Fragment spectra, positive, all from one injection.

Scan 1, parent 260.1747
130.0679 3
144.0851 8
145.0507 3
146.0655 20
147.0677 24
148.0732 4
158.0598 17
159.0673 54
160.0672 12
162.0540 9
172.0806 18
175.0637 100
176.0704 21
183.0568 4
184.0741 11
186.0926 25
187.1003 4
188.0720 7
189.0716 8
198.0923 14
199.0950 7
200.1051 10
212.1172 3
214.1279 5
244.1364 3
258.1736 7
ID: Likely calcium adduct ion: CaC15H26N+. RT 219 s.

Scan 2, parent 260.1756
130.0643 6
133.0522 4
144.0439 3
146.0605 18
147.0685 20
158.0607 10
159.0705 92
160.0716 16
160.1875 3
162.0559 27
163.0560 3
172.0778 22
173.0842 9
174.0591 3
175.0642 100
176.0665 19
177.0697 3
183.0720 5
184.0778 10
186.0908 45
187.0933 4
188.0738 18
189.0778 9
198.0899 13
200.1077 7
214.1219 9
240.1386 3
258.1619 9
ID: Likely calcium adduct ion: CaC15H26N+. RT 228 s.

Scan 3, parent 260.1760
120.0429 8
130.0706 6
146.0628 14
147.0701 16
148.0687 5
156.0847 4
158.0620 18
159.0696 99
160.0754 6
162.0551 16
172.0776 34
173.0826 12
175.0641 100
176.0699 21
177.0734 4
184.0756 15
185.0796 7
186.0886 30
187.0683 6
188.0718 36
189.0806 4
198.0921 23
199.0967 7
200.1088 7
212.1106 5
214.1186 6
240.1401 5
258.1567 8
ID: Likely calcium adduct ion: CaC15H26N+. RT 230 s.

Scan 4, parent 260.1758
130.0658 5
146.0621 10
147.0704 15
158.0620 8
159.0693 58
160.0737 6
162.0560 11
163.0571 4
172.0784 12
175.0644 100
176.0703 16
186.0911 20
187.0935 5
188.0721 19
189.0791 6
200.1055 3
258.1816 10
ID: Likely calcium adduct ion: CaC15H26N+. RT 236 s.

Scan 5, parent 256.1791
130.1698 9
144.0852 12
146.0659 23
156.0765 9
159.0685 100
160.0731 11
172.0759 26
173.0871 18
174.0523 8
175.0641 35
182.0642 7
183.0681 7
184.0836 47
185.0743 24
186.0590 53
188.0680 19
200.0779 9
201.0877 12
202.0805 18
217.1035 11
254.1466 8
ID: Likely calcium adduct ion: CaC12H28N2O+. This scan alone may not settle the call. RT 241 s.

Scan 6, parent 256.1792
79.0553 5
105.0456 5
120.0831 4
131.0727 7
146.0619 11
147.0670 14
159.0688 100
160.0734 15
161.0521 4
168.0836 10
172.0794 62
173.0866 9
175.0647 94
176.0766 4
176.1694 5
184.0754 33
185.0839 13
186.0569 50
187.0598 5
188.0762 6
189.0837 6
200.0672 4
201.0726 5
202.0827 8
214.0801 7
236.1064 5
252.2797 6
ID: Likely calcium adduct ion: CaC12H28N2O+. This scan alone may not settle the call. RT 249 s.

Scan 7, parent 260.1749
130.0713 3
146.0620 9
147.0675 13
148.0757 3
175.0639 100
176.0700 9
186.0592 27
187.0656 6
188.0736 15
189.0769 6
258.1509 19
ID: Likely calcium adduct ion: CaC11H28N2O2+. RT 261 s.

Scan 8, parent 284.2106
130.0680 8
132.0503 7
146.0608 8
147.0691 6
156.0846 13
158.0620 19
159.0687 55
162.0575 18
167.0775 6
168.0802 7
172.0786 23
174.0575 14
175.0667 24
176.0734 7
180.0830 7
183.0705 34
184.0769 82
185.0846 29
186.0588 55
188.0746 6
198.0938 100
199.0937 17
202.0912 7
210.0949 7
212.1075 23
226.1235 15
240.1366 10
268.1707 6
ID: Likely calcium adduct ion: CaC14H32N2O+. RT 263 s.

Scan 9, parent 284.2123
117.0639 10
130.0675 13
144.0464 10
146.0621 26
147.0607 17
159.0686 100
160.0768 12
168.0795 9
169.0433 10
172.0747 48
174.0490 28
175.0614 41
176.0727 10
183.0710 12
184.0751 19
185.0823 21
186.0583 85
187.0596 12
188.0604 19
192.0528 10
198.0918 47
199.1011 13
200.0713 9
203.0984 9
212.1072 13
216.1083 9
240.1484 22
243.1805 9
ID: Likely calcium adduct ion: CaC14H32N2O+. This scan alone may not settle the call. RT 270 s.

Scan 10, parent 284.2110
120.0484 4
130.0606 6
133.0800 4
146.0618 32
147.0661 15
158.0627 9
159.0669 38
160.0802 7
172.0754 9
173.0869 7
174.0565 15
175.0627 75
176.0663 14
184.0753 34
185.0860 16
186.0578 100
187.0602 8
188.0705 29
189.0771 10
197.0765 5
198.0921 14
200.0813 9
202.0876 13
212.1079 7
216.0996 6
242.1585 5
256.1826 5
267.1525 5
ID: Likely calcium adduct ion: CaC14H32N2O+. This scan alone may not settle the call. RT 272 s.

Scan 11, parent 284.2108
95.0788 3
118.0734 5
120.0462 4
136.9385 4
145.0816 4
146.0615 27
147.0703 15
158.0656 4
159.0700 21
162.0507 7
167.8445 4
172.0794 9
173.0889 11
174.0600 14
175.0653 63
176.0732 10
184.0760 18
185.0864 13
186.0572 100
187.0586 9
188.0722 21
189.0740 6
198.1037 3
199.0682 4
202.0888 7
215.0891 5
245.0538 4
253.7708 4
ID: Likely calcium adduct ion: CaC14H32N2O+. This scan alone may not settle the call. RT 274 s.

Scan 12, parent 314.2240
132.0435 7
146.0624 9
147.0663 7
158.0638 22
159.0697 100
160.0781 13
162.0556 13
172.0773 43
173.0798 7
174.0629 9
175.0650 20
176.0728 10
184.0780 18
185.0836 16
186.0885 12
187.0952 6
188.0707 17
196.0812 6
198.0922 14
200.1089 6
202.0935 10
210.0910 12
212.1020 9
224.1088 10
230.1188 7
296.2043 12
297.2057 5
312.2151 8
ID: Likely calcium adduct ion: CaC17H33NNa+. RT 278 s.

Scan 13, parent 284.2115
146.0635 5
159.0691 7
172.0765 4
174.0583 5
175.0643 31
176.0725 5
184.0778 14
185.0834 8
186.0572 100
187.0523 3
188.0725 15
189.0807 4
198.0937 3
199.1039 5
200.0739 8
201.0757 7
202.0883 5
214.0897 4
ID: Likely calcium adduct ion: CaC14H32N2O+. This scan alone may not settle the call. RT 282 s.

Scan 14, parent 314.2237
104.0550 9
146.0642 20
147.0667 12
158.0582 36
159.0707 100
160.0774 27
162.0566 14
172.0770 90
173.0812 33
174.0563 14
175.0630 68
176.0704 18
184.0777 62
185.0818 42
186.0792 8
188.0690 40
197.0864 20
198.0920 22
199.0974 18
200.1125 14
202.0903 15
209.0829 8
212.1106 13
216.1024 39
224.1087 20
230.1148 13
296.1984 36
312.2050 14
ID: Likely calcium adduct ion: CaC17H33NNa+. RT 284 s.

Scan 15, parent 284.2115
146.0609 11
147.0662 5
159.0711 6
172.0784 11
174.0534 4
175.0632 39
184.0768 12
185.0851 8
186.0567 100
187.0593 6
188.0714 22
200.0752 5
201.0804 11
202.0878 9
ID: Likely calcium adduct ion: CaC14H32N2O+. This scan alone may not settle the call. RT 284 s.

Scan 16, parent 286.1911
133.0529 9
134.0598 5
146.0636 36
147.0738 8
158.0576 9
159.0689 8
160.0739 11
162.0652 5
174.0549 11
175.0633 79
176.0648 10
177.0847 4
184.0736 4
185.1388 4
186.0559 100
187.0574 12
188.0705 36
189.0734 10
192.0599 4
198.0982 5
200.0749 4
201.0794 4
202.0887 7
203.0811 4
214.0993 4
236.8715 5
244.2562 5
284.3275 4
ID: Likely calcium adduct ion: CaC17H28N+. RT 307 s.

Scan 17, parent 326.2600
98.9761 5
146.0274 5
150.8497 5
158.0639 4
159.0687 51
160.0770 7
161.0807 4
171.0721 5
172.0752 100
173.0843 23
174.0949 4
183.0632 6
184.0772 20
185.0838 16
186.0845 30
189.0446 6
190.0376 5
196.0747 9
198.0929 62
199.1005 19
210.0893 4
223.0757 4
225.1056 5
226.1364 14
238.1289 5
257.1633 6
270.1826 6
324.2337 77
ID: Likely calcium adduct ion: CaC17H38N2O+. RT 307 s.

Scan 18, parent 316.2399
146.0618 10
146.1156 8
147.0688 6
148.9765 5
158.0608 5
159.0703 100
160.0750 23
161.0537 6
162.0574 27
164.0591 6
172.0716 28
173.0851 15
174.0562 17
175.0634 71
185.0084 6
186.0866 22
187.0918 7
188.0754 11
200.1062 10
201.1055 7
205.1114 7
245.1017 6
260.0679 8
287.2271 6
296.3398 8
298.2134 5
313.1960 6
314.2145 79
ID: Likely calcium adduct ion: CaC15H36N2O2+. This scan alone may not settle the call. RT 309 s.

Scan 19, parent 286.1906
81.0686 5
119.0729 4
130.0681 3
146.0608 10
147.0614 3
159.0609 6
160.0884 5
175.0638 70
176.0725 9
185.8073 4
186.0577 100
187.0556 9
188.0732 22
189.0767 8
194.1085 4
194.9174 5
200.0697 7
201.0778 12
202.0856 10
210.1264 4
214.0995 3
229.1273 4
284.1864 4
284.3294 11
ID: Likely calcium adduct ion: CaC15H29NNa+. RT 315 s.

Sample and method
Organism: Pseudomonas aeruginosa
Mass spectrometer: microTOF LC
Study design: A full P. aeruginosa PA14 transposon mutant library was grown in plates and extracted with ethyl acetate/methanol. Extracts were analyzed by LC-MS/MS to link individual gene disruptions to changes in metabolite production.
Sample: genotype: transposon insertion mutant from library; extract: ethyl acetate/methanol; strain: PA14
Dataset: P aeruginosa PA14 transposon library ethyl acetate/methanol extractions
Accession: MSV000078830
